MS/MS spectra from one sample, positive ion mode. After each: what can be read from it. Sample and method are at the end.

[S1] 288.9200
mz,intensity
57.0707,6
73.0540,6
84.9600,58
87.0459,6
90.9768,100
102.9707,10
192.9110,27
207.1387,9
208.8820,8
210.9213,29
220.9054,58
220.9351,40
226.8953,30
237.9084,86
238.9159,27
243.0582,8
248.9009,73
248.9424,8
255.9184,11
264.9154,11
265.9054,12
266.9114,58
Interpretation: Reads as inorganic or metal-containing ion. RT 8.4 min.

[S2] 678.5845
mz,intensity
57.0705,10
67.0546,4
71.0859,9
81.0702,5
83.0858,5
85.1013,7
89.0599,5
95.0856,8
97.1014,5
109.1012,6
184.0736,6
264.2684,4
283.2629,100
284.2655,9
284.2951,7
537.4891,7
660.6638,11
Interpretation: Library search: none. Ranked ion formulas (unconfirmed): C45H76NO3+ (score 0.33, explains 84%). Small ions: 109.1012 C8H13+, 97.1014 C7H13+, 95.0856 C7H11+, 85.1013 C6H13+, 83.0858 C6H11+, 81.0702 C6H9+, 71.0859 C5H11+, 57.0705 C4H9+. RT 7.7 min.

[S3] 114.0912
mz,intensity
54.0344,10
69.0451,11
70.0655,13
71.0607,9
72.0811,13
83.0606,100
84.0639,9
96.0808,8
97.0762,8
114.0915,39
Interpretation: Ion C6H12NO+, likely [M+H]+ of C6H11NO; structure open. RT 7.6 min.

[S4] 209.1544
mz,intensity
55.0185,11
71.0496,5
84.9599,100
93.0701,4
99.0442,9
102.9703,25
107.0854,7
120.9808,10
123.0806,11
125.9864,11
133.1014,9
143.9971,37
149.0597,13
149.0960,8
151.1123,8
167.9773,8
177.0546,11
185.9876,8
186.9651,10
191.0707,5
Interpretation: Composition C13H21O2+; not identified further. A better scan would help confirm this. Some main peaks are unassigned, so the spectrum may be mixed. RT 8.3 min.

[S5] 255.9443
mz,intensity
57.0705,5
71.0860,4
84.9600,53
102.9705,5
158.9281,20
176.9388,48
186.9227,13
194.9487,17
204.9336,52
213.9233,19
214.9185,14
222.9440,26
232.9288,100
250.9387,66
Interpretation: Reads as inorganic or metal-containing ion. RT 8.1 min.

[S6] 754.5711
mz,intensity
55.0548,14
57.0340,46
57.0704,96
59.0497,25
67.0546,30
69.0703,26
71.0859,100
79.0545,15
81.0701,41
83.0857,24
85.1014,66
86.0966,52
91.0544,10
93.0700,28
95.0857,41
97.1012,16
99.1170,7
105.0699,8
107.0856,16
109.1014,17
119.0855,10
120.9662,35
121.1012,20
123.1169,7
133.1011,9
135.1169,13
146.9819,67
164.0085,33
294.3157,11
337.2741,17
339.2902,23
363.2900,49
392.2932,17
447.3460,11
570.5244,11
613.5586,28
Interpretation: Tentative composition C43H81NO7P+. RT 7.7 min.
Peaks:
m/z 613.5586 C41H73O3+
m/z 570.5244 C38H68NO2+
m/z 447.3460 C28H47O4+
m/z 392.2932 C20H43NO4P+
m/z 363.2900 C23H39O3+
m/z 339.2902 C21H39O3+
m/z 337.2741 C21H37O3+
m/z 294.3157 C20H40N+
m/z 135.1169 C10H15+
m/z 123.1169 C9H15+
m/z 119.0855 C9H11+
m/z 109.1014 C8H13+
m/z 107.0856 C8H11+
m/z 105.0699 C8H9+
m/z 99.1170 C7H15+
m/z 97.1012 C7H13+
m/z 95.0857 C7H11+
m/z 93.0700 C7H9+
m/z 91.0544 C7H7+
m/z 86.0966 C5H12N+
m/z 85.1014 C6H13+
m/z 83.0857 C6H11+
m/z 81.0701 C6H9+
m/z 79.0545 C6H7+
m/z 71.0859 C5H11+
m/z 69.0703 C5H9+
m/z 67.0546 C5H7+
m/z 59.0497 C3H7O+
m/z 57.0704 C4H9+
m/z 57.0340 C3H5O+
m/z 55.0548 C4H7+

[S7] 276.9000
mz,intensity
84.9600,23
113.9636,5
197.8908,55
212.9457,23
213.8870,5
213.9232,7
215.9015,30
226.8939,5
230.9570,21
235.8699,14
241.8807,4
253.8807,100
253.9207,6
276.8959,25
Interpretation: Reads as inorganic or metal-containing ion. RT 8.0 min.

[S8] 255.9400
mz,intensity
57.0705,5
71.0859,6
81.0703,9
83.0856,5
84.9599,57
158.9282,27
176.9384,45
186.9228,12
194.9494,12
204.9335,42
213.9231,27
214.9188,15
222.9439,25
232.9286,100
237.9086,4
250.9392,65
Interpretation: Reads as inorganic or metal-containing ion. RT 8.3 min.

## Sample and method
Species: Homo sapiens
Acquired on: Q Exactive
Preparation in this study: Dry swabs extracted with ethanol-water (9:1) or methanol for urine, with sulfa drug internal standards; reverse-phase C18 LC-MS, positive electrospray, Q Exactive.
Material: arm skin
Extract: ethanol-water (9:1)
Method: C18 positive ESI, Q Exactive
Clinical group: healthy
Study: Amerindians UrbanizationGradient
